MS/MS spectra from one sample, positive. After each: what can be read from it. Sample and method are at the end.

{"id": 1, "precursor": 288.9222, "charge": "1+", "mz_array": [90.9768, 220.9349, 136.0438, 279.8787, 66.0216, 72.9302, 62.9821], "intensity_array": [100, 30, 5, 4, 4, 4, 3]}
Reads as inorganic or metal-containing ion. Eluted at 3.2 min.

{"id": 2, "precursor": 268.0973, "charge": "1+", "mz_array": [268.0972, 212.1071, 184.1123, 164.1805, 57.0706, 95.0853, 118.1254, 57.9818, 66.9541], "intensity_array": [100, 11, 3, 2, 2, 2, 2, 2, 2], "ion": ["C16H14NO3+ (precursor)", "C14H14NO+ (loss of C2O2)", "C13H14N+ (loss of C3O3)", "", "", "", "", "", ""]}
Composition C16H14NO3+; not identified further. Likely class: Coumarins and derivatives. Eluted at 4.7 min.
Structure candidates for C16H15NO4 [M+H-H2O]+, most likely first: Coumarin 343, O=C(O)c1cc2cc3c4c(c2oc1=O)CCCN4CCC3: 0.30; not listed: 0.70

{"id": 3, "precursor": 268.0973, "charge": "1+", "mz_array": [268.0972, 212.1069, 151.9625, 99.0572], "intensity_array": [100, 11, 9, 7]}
Composition C16H14NO3+; not identified further. Eluted at 4.9 min.

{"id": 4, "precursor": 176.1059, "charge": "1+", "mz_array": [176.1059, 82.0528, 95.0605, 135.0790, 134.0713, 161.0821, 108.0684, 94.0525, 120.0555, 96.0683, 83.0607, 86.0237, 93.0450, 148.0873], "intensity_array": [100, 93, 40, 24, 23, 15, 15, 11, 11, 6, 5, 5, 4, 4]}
Low-mass fragments fit 134.0713 C7H8N3+, 120.0555 C6H6N3+. Eluted at 10.3 min.

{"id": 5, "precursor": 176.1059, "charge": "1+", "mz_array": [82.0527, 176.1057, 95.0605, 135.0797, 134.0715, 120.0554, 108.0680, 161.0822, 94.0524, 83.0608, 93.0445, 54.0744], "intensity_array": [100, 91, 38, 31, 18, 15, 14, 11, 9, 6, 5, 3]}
Low-mass fragments fit 120.0554 C6H6N3+. Eluted at 10.5 min.

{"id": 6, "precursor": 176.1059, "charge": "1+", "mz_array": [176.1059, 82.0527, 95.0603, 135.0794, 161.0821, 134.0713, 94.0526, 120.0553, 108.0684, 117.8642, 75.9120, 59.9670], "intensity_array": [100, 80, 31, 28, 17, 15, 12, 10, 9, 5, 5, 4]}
Low-mass fragments fit 134.0713 C7H8N3+, 120.0553 C6H6N3+. Eluted at 10.8 min.

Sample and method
Acquired on: Q Exactive
This injection: run type: pooled QC
Data set: 05122022 Osteoarthritis plasma
Repository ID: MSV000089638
